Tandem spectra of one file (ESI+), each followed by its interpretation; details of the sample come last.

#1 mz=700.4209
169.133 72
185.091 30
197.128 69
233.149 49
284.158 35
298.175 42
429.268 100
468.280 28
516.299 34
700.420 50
Tentative composition C32H58N7O10+. RT = 223 s.
Peak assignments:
700.420 precursor
197.128 C10H17N2O2+
185.091 C8H13N2O3+
169.133 C9H17N2O+

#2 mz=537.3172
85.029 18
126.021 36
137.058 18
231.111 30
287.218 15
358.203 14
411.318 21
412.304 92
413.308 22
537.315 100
C25H49N2O8S+; most likely C25H48N2O8S as [M+H]+. No structure assigned. Class: Fatty Acyls. RT = 287 s.
Peak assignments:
537.315 precursor
412.304 C23H42NO5+ (loss of C2H7NO3S)
411.318 C23H43N2O4+ (loss of C2H6O4S)
358.203 C18H32NO4S+ (loss of C7H17NO4)
287.218 C16H31O4+
231.111 C13H15N2O2+
137.058 C8H9O2+
126.021 C2H8NO3S+
85.029 C4H5O2+
Possible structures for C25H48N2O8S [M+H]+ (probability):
C[N+](C)(C)CC(CC(=O)[O-])OC(=O)CCCCCCCCCCCCCCC(=O)NCCS(=O)(=O)O (in silico), p=0.22
not listed, p=0.78

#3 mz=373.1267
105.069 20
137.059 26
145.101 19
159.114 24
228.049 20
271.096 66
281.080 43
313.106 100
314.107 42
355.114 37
Losses from the precursor: H2O to 355.114, C2H4O2 to 313.106. Ranked ion formulas (unconfirmed): C21H17N4O3+ 0.17. RT = 243 s

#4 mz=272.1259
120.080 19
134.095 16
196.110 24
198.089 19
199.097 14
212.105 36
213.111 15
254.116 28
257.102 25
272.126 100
C16H18NO3+; most likely C16H17NO3 as [M+H]+. No structure assigned. This scan alone may not settle the call. RT = 292 s.
Peak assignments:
272.126 precursor
254.116 C16H16NO2+ (loss of H2O)
212.105 C14H14NO+ (loss of C2H4O2)
198.089 C13H12NO+ (loss of C3H6O2)
196.110 C14H14N+ (loss of C2H4O3)
134.095 C9H12N+ (loss of C7H6O3)
120.080 C8H10N+ (loss of C8H8O3)

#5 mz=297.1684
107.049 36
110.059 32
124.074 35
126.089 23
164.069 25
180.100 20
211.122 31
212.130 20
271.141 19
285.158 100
Tentative composition C16H25O5+. This scan alone may not settle the call. Much of the strong signal is not assigned to this ion. RT = 261 s

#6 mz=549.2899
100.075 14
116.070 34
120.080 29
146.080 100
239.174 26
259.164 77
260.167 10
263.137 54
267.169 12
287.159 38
Low-mass fragments fit 146.080 C6H12NO3+, 116.070 C5H10NO2+. RT = 221 s

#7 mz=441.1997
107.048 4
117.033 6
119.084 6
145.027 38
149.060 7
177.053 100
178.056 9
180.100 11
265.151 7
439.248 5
[M+H]+ of C24H28N2O6, probably Diferuloyl putrescine, COc1cc(C=CC(=O)NCCCCNC(=O)C=Cc2ccc(O)c(OC)c2)ccc1O. Class: Cinnamic acids and derivatives. RT = 258 s.
Peak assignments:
265.151 C14H21N2O3+ (piece *NCCCCNC(=O)C=Cc1ccc(O)c(OC)c1)
180.100 C10H14NO2+
177.053 C10H9O3+ feruloyl acylium
149.060 C9H9O2+ (piece *C=Cc1ccc(O)c(OC)c1)
145.027 C9H5O2+
119.084 C9H11+
117.033 C8H5O+
107.048 C7H7O+
Possible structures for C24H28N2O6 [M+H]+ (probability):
Diferuloyl putrescine, COc1cc(C=CC(=O)NCCCCNC(=O)C=Cc2ccc(O)c(OC)c2)ccc1O, p=0.80
not listed, p=0.20

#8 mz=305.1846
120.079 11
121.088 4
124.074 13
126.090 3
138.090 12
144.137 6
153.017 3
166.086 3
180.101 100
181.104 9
Tentative composition C17H25N2O3+. This scan alone may not settle the call. RT = 227 s.
Peak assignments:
180.101 C10H14NO2+ (loss of C7H11NO)
144.137 C8H18NO+ (loss of C9H7NO2)
138.090 C8H12NO+ (loss of C9H13NO2)
124.074 C7H10NO+ (loss of C10H15NO2)
120.079 C8H10N+ (loss of C9H15NO3)

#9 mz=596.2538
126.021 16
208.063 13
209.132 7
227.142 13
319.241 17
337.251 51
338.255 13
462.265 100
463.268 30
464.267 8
Tentatively 3-Sulfocholyltaurine, CC(CCC(=O)NCCS(=O)(=O)O)C1CCC2C3C(O)CC4CC(OS(=O)(=O)O)CCC4(C)C3CC(O)C12C or a related isomer (C26H45NO10S2, [M+H]+). Class: Steroids and steroid derivatives. RT = 241 s.
Peak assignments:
227.142 C16H19O+
209.132 C16H17+
208.063 C7H14NO4S+
126.021 C2H8NO3S+
Possible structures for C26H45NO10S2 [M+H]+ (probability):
3-Sulfocholyltaurine, CC(CCC(=O)NCCS(=O)(=O)O)C1CCC2C3C(O)CC4CC(OS(=O)(=O)O)CCC4(C)C3CC(O)C12C, p=0.40
CC(CCC(=O)NCCS(=O)(=O)O)C1CCC2C3C(OS(=O)(=O)O)CC4CC(O)CCC4(C)C3CC(O)C12C, p=0.13
CC(CCC(=O)NCCS(=O)(=O)O)C1CCC2C3C(OS(=O)(=O)O)C(O)C4CC(O)CCC4(C)C3CCC12C, p=0.06
not listed, p=0.41

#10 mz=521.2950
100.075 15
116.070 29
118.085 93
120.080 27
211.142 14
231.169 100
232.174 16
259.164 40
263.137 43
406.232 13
Tentative composition C26H41N4O7+. RT = 217 s.
Peak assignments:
406.232 C21H32N3O5+ (loss of C5H9NO2)
263.137 C14H19N2O3+
259.164 C12H23N2O4+
231.169 C11H23N2O3+
211.142 C11H19N2O2+
120.080 C8H10N+
118.085 C5H12NO2+
116.070 C5H10NO2+
100.075 C5H10NO+

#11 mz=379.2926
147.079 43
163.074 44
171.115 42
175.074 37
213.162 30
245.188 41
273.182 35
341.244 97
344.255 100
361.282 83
Composition C22H39N2O3+; not identified further. This scan alone may not settle the call. RT = 300 s.
Peak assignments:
361.282 C22H37N2O2+ (loss of H2O)
344.255 C22H34NO2+ (loss of H2O + NH3)
245.188 C17H25O+ (loss of C5H14N2O2)
175.074 C11H11O2+
171.115 C13H15+
163.074 C10H11O2+
147.079 C10H11O+

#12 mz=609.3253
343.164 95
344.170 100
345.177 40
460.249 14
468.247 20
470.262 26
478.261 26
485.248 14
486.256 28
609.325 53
Tentative composition C33H45N4O7+. RT = 237 s.
Peak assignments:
609.325 precursor
485.248 C28H37O7+ (loss of C5H8N4)
478.261 C29H36NO5+ (loss of C4H9N3O2)
460.249 C29H34NO4+ (loss of C4H11N3O3)

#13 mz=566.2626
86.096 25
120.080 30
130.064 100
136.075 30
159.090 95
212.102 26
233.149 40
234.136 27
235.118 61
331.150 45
Low-mass fragments fit 86.096 C5H12N+. RT = 222 s

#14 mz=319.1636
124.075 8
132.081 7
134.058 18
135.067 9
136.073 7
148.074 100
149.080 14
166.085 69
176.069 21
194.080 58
C17H23N2O4+; most likely C17H22N2O4 as [M+H]+. No structure assigned. RT = 240 s.
Peak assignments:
194.080 C10H12NO3+ (loss of C7H11NO)
176.069 C10H10NO2+ (loss of C7H13NO2)
166.085 C9H12NO2+ (loss of C8H11NO2)
148.074 C9H10NO+ (loss of C8H13NO3)
136.073 C8H10NO+ (loss of C9H13NO3)
134.058 C8H8NO+ (loss of C9H15NO3)
132.081 C9H10N+ (loss of C8H13NO4)
124.075 C7H10NO+ (loss of C10H13NO3)

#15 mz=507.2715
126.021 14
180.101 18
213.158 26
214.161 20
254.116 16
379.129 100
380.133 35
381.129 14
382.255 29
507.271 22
No annotation. RT = 250 s

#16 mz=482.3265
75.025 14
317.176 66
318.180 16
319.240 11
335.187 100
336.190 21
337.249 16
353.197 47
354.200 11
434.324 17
C27H48NO4S+; most likely C27H47NO4S as [M+H]+. No structure assigned. Class: Steroids and steroid derivatives. RT = 309 s.
Peak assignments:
434.324 C26H44NO4+ (loss of CH4S)
337.249 C24H33O+ (loss of C3H15NO3S)
317.176 C16H29O4S+ (loss of C11H19N)
75.025 C3H7S+
Possible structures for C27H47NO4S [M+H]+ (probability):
CSCCNC(=O)CCC(C)C1CCC2C3C(O)C(O)C4CC(O)CCC4(C)C3CCC12C, p=0.47
CSCCNC(=O)CCC(C)C1CCC2C3C(O)CC4CC(O)CCC4(C)C3CC(O)C12C, p=0.20
not listed, p=0.33

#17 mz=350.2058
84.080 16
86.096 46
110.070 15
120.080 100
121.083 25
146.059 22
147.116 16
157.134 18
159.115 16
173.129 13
Tentative composition C18H28N3O4+. RT = 214 s.
Peak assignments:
173.129 C8H17N2O2+ (loss of C10H11NO2)
159.115 C12H15+ (loss of C6H13N3O4)
157.134 C8H17N2O+ (loss of C10H11NO3)
147.116 C11H15+
146.059 C9H8NO+
120.080 C8H10N+
110.070 C5H8N3+
86.096 C5H12N+
84.080 C5H10N+
Possible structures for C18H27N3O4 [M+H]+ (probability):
Leu-Ala-Phe, CC(C)CC(N)C(=O)NC(C)C(=O)NC(Cc1ccccc1)C(=O)O, p=0.15
Ala-Leu-Phe, CC(C)CC(NC(=O)C(C)N)C(=O)NC(Cc1ccccc1)C(=O)O, p=0.09
Ala-Ile-Phe, CCC(C)C(NC(=O)C(C)N)C(=O)NC(Cc1ccccc1)C(=O)O, p=0.04
Ala-Phe-Leu, CC(C)CC(NC(=O)C(Cc1ccccc1)NC(=O)C(C)N)C(=O)O, p=0.03
not listed, p=0.69

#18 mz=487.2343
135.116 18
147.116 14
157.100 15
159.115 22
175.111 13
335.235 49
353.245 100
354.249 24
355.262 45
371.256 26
C24H39O8S+; most likely C24H38O8S as [M+H]+. No structure assigned. Class: Steroids and steroid derivatives. RT = 282 s.
Peak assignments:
371.256 C21H39O3S+ (loss of C3O5)
355.262 C21H39O2S+ (loss of C3O6)
353.245 C21H37O2S+ (loss of C3H2O6)
335.235 C21H35OS+ (loss of C3H4O7)
175.111 C12H15O+
159.115 C12H15+
157.100 C12H13+
147.116 C11H15+
135.116 C10H15+
Possible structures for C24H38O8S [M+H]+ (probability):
CC(CCC(=O)O)C1CCC2C3C(=O)C(O)C4CC(OS(=O)(=O)O)CCC4(C)C3CCC12C (in silico), p=0.06
CC(CCC(=O)O)C1CCC2C3C(=O)C(OS(=O)(=O)O)C4CC(O)CCC4(C)C3CCC12C (in silico), p=0.04
not listed, p=0.90

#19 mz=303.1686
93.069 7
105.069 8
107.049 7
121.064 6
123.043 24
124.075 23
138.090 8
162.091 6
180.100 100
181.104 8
C17H23N2O3+; most likely C17H22N2O3 as [M+H]+. No structure assigned. This scan alone may not settle the call. RT = 223 s.
Peak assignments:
180.100 C10H14NO2+ (loss of C7H9NO)
162.091 C10H12NO+ (loss of C7H11NO2)
138.090 C8H12NO+ (loss of C9H11NO2)
124.075 C7H10NO+ (loss of C10H13NO2)
123.043 C7H7O2+ (loss of C10H16N2O)
121.064 C8H9O+ (loss of C9H14N2O2)
107.049 C7H7O+ (loss of C10H16N2O2)
105.069 C8H9+ (loss of C9H14N2O3)
93.069 C7H9+

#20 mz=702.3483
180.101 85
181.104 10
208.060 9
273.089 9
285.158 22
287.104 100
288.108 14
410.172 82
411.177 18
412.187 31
Ranked ion formulas (unconfirmed): C37H52NO12+ 0.12. RT = 281 s

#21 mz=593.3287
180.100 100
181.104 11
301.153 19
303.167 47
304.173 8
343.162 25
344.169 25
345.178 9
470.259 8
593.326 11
[M+H]+ of C33H44N4O6; best candidate, uncertain: Urobilinogen, CCC1=C(C)C(Cc2[nH]c(Cc3[nH]c(CC4NC(=O)C(C)=C4CC)c(C)c3CCC(=O)O)c(CCC(=O)O)c2C)NC1=O. Class: Tetrapyrroles and derivatives. RT = 310 s.
Peak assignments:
593.326 precursor
470.259 C26H36N3O5+ (loss of C7H9NO)
301.153 C17H21N2O3+
180.100 C10H14NO2+
Possible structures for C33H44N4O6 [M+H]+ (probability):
Urobilinogen, CCC1=C(C)C(Cc2[nH]c(Cc3[nH]c(CC4NC(=O)C(C)=C4CC)c(C)c3CCC(=O)O)c(CCC(=O)O)c2C)NC1=O, p=0.62
CCC1=C(C)C(Cc2[nH]c(Cc3[nH]c(CC4NC(=O)C(CC)=C4C)c(C)c3CCC(=O)O)c(CCC(=O)O)c2C)NC1=O, p=0.06
not listed, p=0.32

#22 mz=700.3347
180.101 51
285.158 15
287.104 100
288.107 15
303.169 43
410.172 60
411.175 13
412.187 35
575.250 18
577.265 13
Tentative composition C35H50N5O8S+. RT = 272 s.
Peak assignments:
180.101 C10H14NO2+

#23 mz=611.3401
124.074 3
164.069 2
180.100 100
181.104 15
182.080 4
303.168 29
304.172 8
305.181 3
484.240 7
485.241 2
C33H47N4O7+; most likely C33H46N4O7 as [M+H]+. No structure assigned. Class: Tetrapyrroles and derivatives. RT = 280 s.
Peak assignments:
303.168 C17H23N2O3+
180.100 C10H14NO2+

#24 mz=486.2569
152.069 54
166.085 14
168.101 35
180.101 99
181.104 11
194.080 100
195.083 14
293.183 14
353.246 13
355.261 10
C26H36N3O6+; most likely C26H35N3O6 as [M+H]+. No structure assigned. RT = 280 s.
Peak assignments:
355.261 C24H35O2+ (loss of C2HN3O4)
353.246 C24H33O2+ (loss of C2H3N3O4)
293.183 C16H25N2O3+ (loss of C10H11NO3)
194.080 C10H12NO3+
180.101 C10H14NO2+
168.101 C9H14NO2+
166.085 C9H12NO2+
152.069 C8H10NO2+
Possible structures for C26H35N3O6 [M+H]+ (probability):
CCC1C(=O)NC(Cc2[nH]c(Cc3[nH]c(C=O)c(C)c3CCC(=O)O)c(CCC(=O)O)c2C)C1C (in silico), p=0.12
not listed, p=0.88

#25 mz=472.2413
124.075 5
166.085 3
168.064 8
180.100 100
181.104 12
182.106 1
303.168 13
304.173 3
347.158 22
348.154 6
Ranked ion formulas (unconfirmed): C23H39NO7P+ 0.23. RT = 256 s

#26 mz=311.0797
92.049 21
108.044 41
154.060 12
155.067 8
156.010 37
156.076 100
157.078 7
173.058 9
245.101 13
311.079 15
[M+H]+ of C12H14N4O4S, probably Sulfadimethoxine, COc1cc(NS(=O)(=O)c2ccc(N)cc2)nc(OC)n1. Class: Benzene and substituted derivatives. RT = 244 s.
Peak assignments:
311.079 precursor
245.101 C12H13N4O2+ (loss of H2O2S)
156.076 C6H10N3O2+ (piece *Nc1cc(OC)nc(OC)n1)
156.010 C6H6NO2S+ (piece *S(=O)(=O)c1ccc(N)cc1)
154.060 C6H8N3O2+ (piece *Nc1cc(OC)nc(OC)n1)
108.044 C6H6NO+
92.049 C6H6N+ (piece *c1ccc(N)cc1)
Possible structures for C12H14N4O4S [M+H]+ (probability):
Sulfadimethoxine, COc1cc(NS(=O)(=O)c2ccc(N)cc2)nc(OC)n1, p=0.79
sulphamoprine, COc1cc(OC)nc(NS(=O)(=O)c2ccc(N)cc2)n1, p=0.09
Sulfadoxine, COc1ncnc(NS(=O)(=O)c2ccc(N)cc2)c1OC, p=0.05
not listed, p=0.07

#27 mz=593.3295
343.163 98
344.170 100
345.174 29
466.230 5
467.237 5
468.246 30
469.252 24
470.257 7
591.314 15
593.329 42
C33H45N4O6+; most likely C33H44N4O6 as [M+H]+. No structure assigned. Class: Tetrapyrroles and derivatives. RT = 259 s.
Peak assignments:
593.329 precursor
469.252 C28H37O6+ (loss of C5H8N4)
467.237 C28H35O6+ (loss of C5H10N4)
Possible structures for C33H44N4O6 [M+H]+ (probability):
CCC1=C(C)C(=O)NC1CC1=NC(=Cc2[nH]c(CC3NC(=O)C(CC)C3C)c(C)c2CCC(=O)O)C(CCC(=O)O)=C1C (in silico), p=0.12
CCC=C(C)C(Cc1[nH]c(C=C2N=C(CC3NC(=O)C(C)=C3CC)C(C)=C2CCC(=O)O)c(CCC(=O)O)c1C)NC=O, p=0.04
not listed, p=0.84

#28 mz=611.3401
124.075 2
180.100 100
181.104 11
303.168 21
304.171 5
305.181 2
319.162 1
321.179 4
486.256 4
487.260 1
C33H47N4O7+; most likely C33H46N4O7 as [M+H]+. No structure assigned. Class: Tetrapyrroles and derivatives. RT = 285 s.
Peak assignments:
303.168 C17H23N2O3+
180.100 C10H14NO2+

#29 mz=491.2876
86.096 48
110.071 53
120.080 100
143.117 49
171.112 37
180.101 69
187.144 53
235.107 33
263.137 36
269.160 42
Low-mass fragments fit 86.096 C5H12N+. RT = 225 s

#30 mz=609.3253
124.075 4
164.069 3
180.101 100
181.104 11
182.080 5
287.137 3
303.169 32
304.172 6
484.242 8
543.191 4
C33H45N4O7+; most likely C33H44N4O7 as [M+H]+. No structure assigned. Class: Tetrapyrroles and derivatives. RT = 282 s.
Peak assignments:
303.169 C17H23N2O3+
182.080 C9H12NO3+
180.101 C10H14NO2+
124.075 C7H10NO+
Possible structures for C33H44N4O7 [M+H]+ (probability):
CCC1=C(C)C(Cc2[nH]c(Cc3[nH]c(CC4NC(=O)C(C)=C4CCO)c(C)c3CCC(=O)O)c(CCC(=O)O)c2C)NC1=O, p=0.30
CC=C1C(=O)NC(Cc2[nH]c(Cc3[nH]c(=CC4NC(=O)C(C)C4CC)c(=CO)c3CCC(=O)O)c(CCC(=O)O)c2C)C1C, p=0.04
CCC1C(=O)NC(Cc2[nH]c(Cc3[nH]c(C=C4NC(=O)C(C)C4CC)c(C)c3CCC(=O)O)c(CCC(=O)O)c2C)C1=CO, p=0.04
not listed, p=0.62

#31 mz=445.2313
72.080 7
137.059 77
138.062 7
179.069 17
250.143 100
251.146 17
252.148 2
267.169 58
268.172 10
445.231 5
[M+H]+ of C24H32N2O6; best candidate, uncertain: JBIR-94, COc1cc(CCC(=O)NCCCCNC(=O)CCc2ccc(O)c(OC)c2)ccc1O. Class: Phenols. RT = 235 s.
Peak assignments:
445.231 precursor
267.169 C14H23N2O3+ (loss of C10H10O3)
250.143 C14H20NO3+ (loss of C10H13NO3)
179.069 C10H11O3+
137.059 C8H9O2+
72.080 C4H10N+
Possible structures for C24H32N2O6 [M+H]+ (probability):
JBIR-94, COc1cc(CCC(=O)NCCCCNC(=O)CCc2ccc(O)c(OC)c2)ccc1O, p=0.69
not listed, p=0.31

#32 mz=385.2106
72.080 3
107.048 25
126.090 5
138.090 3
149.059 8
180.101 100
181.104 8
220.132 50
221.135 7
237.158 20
Composition C22H29N2O4+; not identified further. This scan alone may not settle the call. RT = 226 s.
Peak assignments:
237.158 C13H21N2O2+ (loss of C9H8O2)
220.132 C13H18NO2+ (loss of C9H11NO2)
180.101 C10H14NO2+
149.059 C9H9O2+
126.090 C7H12NO+
107.048 C7H7O+

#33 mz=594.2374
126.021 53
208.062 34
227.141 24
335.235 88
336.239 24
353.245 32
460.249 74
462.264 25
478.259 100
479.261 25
C26H44NO10S2+; most likely C26H43NO10S2 as [M+H]+. No structure assigned. Class: Steroids and steroid derivatives. RT = 238 s.
Peak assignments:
227.141 C16H19O+
208.062 C7H14NO4S+
126.021 C2H8NO3S+
Possible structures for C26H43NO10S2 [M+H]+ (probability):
CC(CCC(=O)NCCS(=O)(=O)O)C1CCC2C3C(=O)CC4CC(OS(=O)(=O)O)CCC4(C)C3CC(O)C12C (in silico), p=0.04
CC(CCC(=O)NCCS(=O)(=O)O)C1CCC2C3C(OS(=O)(=O)O)CC4CC(=O)CCC4(C)C3CC(O)C12C (in silico), p=0.03
CC(CCC(=O)NCCS(=O)(=O)O)C1CCC2C3C(O)CC4CC(=O)CCC4(C)C3CC(OS(=O)(=O)O)C12C (in silico), p=0.03
not listed, p=0.90

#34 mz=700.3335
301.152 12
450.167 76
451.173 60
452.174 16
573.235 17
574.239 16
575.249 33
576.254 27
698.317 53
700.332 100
Ranked ion formulas (unconfirmed): C37H50NO12+ 0.42; C43H46N3O6+ 0.14. RT = 253 s

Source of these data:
Sample origin: Mus musculus
Mass spectrometer: maXis
Preparation in this study: Fecal samples extracted with methanol; C18 reversed-phase UHPLC, Bruker maXis Impact, positive polarity LC-MS/MS.
Method: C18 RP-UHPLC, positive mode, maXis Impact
Extract: methanol
Material: feces
Data set: SEED Mouse Fecal
